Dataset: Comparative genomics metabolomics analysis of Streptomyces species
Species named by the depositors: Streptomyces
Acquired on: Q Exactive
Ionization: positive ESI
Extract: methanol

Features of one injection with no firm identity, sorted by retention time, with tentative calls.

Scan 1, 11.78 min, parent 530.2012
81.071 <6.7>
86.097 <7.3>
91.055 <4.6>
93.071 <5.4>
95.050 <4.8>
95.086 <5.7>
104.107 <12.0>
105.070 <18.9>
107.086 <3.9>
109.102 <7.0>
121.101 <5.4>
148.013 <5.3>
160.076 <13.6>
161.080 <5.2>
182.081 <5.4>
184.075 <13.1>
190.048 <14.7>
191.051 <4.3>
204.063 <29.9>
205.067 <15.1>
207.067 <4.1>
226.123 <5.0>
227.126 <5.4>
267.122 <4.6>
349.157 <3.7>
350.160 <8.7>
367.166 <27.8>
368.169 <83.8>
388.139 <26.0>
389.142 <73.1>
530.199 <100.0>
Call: Small ions: 160.076 C10H10NO+, 121.101 C9H13+, 109.102 C8H13+, 105.070 C8H9+, 104.107 C5H14NO+, 95.086 C7H11+, 95.050 C6H7O+, 93.071 C7H9+, 91.055 C7H7+, 86.097 C5H12N+, 81.071 C6H9+.

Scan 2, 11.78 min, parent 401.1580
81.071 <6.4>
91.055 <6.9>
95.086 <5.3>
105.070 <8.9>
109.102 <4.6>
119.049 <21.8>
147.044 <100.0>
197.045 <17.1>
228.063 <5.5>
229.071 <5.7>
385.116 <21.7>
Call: Small ions: 105.070 C8H9+, 95.086 C7H11+, 91.055 C7H7+, 81.071 C6H9+. Ranked ion formulas (unconfirmed): C20H26NaO7+ (86% of fragment height).

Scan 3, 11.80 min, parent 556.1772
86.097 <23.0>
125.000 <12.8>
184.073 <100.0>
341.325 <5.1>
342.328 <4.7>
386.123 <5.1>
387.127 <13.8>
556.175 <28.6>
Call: Small ions: 86.097 C5H12N+. Ranked ion formulas (unconfirmed): C26H31NNaO11+ (74% of fragment height).

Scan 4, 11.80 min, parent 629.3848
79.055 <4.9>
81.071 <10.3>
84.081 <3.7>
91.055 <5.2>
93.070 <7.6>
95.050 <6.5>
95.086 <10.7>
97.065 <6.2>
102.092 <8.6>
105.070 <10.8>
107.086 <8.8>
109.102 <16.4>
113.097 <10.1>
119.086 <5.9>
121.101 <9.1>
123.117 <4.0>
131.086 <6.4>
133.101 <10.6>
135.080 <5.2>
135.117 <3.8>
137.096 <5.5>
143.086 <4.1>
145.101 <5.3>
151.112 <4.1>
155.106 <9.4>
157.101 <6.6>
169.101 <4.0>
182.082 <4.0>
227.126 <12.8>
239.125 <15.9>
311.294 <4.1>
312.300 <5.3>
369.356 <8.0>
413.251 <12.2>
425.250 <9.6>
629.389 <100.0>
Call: Small ions: 169.101 C13H13+, 157.101 C12H13+, 151.112 C10H15O+, 145.101 C11H13+, 143.086 C11H11+, 137.096 C9H13O+, 135.117 C10H15+, 135.080 C9H11O+, 133.101 C10H13+, 131.086 C10H11+, 123.117 C9H15+, 121.101 C9H13+, 119.086 C9H11+, 113.097 C7H13O+, 109.102 C8H13+, 107.086 C8H11+, 105.070 C8H9+, 102.092 C5H12NO+, 97.065 C6H9O+, 95.050 C6H7O+, 93.070 C7H9+, 91.055 C7H7+, 84.081 C5H10N+, 79.055 C6H7+. Often a marker: 91.055 (benzyl or tropylium), 84.081 (lysine or pipecolate immonium); isomers are possible.

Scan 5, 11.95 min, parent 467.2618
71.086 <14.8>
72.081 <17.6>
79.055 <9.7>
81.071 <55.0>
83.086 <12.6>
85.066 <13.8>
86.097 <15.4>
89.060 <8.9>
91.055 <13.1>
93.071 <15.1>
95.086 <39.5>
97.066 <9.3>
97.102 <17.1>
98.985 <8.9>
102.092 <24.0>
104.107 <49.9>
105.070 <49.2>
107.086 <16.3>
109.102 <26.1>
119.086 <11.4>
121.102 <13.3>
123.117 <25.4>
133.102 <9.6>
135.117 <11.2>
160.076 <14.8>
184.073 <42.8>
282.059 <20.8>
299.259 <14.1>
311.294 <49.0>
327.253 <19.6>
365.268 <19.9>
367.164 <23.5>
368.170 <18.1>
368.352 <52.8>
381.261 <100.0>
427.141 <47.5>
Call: Small ions: 135.117 C10H15+, 133.102 C10H13+, 123.117 C9H15+, 121.102 C9H13+, 119.086 C9H11+, 109.102 C8H13+, 107.086 C8H11+, 105.070 C8H9+, 104.107 C5H14NO+, 102.092 C5H12NO+, 97.102 C7H13+, 97.066 C6H9O+, 95.086 C7H11+, 93.071 C7H9+, 91.055 C7H7+, 83.086 C6H11+, 81.071 C6H9+, 79.055 C6H7+, 72.081 C4H10N+. Often a marker: 104.107 (choline); isomers are possible.

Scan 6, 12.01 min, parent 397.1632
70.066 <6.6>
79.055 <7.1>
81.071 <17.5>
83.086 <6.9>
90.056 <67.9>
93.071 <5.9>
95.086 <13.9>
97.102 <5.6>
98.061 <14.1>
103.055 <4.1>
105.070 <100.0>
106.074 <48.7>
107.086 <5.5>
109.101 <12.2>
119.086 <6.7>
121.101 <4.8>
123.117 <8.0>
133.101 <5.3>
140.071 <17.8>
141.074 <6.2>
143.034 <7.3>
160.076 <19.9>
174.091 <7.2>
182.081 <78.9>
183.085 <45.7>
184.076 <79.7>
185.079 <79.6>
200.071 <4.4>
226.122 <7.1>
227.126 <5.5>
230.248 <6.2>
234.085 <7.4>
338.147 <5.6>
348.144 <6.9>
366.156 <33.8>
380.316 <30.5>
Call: Small ions: 174.091 C11H12NO+, 143.034 C6H7O4+, 140.071 C7H10NO2+, 133.101 C10H13+, 123.117 C9H15+, 119.086 C9H11+, 109.101 C8H13+, 107.086 C8H11+, 105.070 C8H9+, 98.061 C5H8NO+, 97.102 C7H13+, 95.086 C7H11+, 93.071 C7H9+, 90.056 C3H8NO2+, 83.086 C6H11+, 81.071 C6H9+, 79.055 C6H7+, 70.066 C4H8N+.

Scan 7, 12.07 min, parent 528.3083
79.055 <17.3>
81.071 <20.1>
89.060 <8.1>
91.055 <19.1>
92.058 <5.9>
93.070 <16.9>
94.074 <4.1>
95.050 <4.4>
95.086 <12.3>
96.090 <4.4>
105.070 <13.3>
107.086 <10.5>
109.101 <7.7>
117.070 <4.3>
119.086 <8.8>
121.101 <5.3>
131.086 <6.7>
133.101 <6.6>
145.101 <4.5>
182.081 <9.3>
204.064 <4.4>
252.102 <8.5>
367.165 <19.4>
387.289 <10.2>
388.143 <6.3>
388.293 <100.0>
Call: Ion formula probably C27H47NO7P+.

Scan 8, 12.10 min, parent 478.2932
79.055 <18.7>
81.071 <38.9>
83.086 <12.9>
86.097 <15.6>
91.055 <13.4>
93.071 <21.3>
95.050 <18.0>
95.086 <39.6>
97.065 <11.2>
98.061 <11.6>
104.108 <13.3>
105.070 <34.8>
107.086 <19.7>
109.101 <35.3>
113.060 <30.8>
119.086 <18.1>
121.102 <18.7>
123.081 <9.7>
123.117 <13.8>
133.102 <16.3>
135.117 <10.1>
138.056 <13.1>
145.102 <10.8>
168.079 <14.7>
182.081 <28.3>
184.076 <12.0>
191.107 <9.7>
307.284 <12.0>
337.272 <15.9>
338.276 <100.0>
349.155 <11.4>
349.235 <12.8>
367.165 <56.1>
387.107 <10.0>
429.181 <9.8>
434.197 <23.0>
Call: Ion formula probably C23H45NO7P+. This scan alone may not settle the call.
Fragment ions: 191.107 C12H15O2+; 184.076 C12H10NO+; 182.081 C9H12NO3+; 168.079 C5H15NO3P+; 145.102 C11H13+; 138.056 C7H8NO2+; 135.117 C10H15+; 133.102 C10H13+; 123.117 C9H15+; 123.081 C8H11O+; 121.102 C9H13+; 119.086 C9H11+; 113.060 C6H9O2+; 109.101 C8H13+; 107.086 C8H11+; 105.070 C8H9+; 104.108 C5H14NO+; 98.061 C5H8NO+; 97.065 C6H9O+; 95.086 C7H11+; 95.050 C6H7O+; 93.071 C7H9+; 91.055 C7H7+; 86.097 C5H12N+; 83.086 C6H11+; 81.071 C6H9+; 79.055 C6H7+

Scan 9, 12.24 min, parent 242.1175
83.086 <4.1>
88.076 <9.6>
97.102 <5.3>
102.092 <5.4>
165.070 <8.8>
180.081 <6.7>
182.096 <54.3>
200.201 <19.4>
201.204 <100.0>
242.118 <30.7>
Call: Ion formula probably C15H16NO2+. Much of the strong signal is not assigned to this ion.

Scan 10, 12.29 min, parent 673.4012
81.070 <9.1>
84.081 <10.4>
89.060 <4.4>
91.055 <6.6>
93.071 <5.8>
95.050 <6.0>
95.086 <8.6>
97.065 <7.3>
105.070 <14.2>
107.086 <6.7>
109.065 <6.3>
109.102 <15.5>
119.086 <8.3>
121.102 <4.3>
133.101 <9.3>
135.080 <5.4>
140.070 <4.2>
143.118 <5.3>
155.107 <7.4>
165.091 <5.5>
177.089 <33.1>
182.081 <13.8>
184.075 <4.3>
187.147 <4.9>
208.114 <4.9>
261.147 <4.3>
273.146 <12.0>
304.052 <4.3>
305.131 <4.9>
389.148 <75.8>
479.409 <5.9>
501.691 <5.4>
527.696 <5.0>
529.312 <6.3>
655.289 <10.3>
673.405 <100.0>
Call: Small ions: 155.107 C9H15O2+, 143.118 C7H15N2O+, 133.101 C10H13+, 121.102 C9H13+, 119.086 C9H11+, 109.102 C8H13+, 109.065 C7H9O+, 107.086 C8H11+, 105.070 C8H9+, 97.065 C6H9O+, 95.086 C7H11+, 93.071 C7H9+, 89.060 C4H9O2+, 84.081 C5H10N+, 81.070 C6H9+.

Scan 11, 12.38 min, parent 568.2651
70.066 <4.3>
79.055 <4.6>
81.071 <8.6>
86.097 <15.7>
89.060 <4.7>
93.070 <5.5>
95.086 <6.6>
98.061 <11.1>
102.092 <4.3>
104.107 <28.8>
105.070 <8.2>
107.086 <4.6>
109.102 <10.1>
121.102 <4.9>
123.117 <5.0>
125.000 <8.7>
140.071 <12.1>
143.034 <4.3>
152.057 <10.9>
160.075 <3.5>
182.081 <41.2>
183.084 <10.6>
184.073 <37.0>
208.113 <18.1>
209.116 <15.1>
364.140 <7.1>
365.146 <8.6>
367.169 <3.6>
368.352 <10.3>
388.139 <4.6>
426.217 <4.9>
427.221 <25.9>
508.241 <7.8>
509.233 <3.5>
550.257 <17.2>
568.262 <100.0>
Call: Mass differences fit H2O to 550.257. Small ions: 143.034 C6H7O4+, 140.071 C7H10NO2+, 123.117 C9H15+, 121.102 C9H13+, 109.102 C8H13+, 107.086 C8H11+, 105.070 C8H9+, 104.107 C5H14NO+, 102.092 C5H12NO+, 98.061 C5H8NO+, 93.070 C7H9+, 89.060 C4H9O2+, 86.097 C5H12N+, 81.071 C6H9+, 79.055 C6H7+, 70.066 C4H8N+. Often a marker: 104.107 (choline); isomers are possible.

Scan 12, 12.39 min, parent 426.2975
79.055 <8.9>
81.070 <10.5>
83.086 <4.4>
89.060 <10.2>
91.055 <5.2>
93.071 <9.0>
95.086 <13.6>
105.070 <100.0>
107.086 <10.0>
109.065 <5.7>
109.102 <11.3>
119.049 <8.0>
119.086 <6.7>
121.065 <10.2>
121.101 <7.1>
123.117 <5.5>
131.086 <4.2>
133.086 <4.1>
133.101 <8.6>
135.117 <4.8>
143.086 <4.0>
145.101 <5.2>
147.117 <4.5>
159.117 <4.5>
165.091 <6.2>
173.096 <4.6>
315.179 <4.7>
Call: Small ions: 145.101 C11H13+, 133.101 C10H13+, 123.117 C9H15+, 121.101 C9H13+, 121.065 C8H9O+, 119.086 C9H11+, 109.102 C8H13+, 109.065 C7H9O+, 107.086 C8H11+, 105.070 C8H9+, 95.086 C7H11+, 93.071 C7H9+, 91.055 C7H7+, 81.070 C6H9+, 79.055 C6H7+. Ranked ion formulas (unconfirmed): C20H45NO6P+ (91% of fragment height).

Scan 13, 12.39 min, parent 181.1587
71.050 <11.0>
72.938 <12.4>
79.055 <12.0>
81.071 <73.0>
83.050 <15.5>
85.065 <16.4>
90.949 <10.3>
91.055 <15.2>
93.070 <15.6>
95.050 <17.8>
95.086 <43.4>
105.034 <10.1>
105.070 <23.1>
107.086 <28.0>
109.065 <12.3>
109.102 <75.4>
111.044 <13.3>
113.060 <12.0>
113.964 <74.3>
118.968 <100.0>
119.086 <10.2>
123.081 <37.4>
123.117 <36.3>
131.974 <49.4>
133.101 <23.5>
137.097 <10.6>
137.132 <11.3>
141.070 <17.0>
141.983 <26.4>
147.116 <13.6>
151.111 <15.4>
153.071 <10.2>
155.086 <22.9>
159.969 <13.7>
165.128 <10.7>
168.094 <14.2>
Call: Likely formula C12H20O ([M+H]+, ion C12H21O+).
Fragment ions: 165.128 C11H17O+ loss of CH4; 151.111 C10H15O+ loss of C2H6; 147.116 C11H15+ loss of CH6O; 137.132 C10H17+ loss of C2H4O; 137.097 C9H13O+ loss of C3H8; 133.101 C10H13+ loss of C2H8O; 123.117 C9H15+ loss of C3H6O; 123.081 C8H11O+ loss of C4H10; 119.086 C9H11+ loss of C3H10O; 109.102 C8H13+ loss of C4H8O; 109.065 C7H9O+ loss of C5H12; 107.086 C8H11+ loss of C4H10O; 95.086 C7H11+ loss of C5H10O; 95.050 C6H7O+ loss of C6H14; 93.070 C7H9+ loss of C5H12O; 91.055 C7H7+ loss of C5H14O; 85.065 C5H9O+ loss of C7H12; 83.050 C5H7O+ loss of C7H14; 81.071 C6H9+; 79.055 C6H7+; 71.050 C4H7O+

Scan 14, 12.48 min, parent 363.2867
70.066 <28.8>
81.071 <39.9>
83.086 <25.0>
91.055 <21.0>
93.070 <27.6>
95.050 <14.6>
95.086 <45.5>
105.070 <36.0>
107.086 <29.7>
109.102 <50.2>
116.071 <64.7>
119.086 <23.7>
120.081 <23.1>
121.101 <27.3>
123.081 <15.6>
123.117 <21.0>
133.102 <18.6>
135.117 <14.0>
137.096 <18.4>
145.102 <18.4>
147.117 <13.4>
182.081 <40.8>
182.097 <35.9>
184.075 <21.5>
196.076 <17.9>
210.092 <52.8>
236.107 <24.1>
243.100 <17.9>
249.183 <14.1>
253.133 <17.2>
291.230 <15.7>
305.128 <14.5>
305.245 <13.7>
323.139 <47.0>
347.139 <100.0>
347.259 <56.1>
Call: Small ions: 145.102 C11H13+, 137.096 C9H13O+, 135.117 C10H15+, 133.102 C10H13+, 123.117 C9H15+, 123.081 C8H11O+, 121.101 C9H13+, 120.081 C8H10N+, 119.086 C9H11+, 116.071 C5H10NO2+, 109.102 C8H13+, 107.086 C8H11+, 105.070 C8H9+, 95.086 C7H11+, 95.050 C6H7O+, 93.070 C7H9+, 91.055 C7H7+, 83.086 C6H11+, 81.071 C6H9+. Often a marker: 120.081 (phenylalanine immonium), 91.055 (benzyl or tropylium); isomers are possible.

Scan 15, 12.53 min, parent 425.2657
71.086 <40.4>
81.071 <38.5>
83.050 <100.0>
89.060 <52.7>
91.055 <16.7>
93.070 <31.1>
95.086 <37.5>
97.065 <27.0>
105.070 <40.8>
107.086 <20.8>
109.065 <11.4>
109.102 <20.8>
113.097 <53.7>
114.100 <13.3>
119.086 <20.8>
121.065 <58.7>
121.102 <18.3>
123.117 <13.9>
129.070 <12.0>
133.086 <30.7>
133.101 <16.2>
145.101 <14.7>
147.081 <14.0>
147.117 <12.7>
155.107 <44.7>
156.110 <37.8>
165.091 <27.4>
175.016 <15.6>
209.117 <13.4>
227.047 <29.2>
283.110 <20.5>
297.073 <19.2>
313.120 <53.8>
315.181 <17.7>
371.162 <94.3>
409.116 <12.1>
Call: Small ions: 155.107 C9H15O2+, 147.117 C11H15+, 147.081 C10H11O+, 145.101 C11H13+, 133.086 C6H13O3+, 129.070 C10H9+, 123.117 C9H15+, 121.102 C9H13+, 121.065 C8H9O+, 119.086 C9H11+, 113.097 C7H13O+, 109.102 C8H13+, 109.065 C7H9O+, 107.086 C8H11+, 105.070 C8H9+, 97.065 C6H9O+, 95.086 C7H11+, 93.070 C7H9+, 91.055 C7H7+, 89.060 C4H9O2+, 83.050 C5H7O+, 81.071 C6H9+. Often a marker: 133.086 (polyethylene glycol unit), 91.055 (benzyl or tropylium), 89.060 (polyethylene glycol unit); isomers are possible.
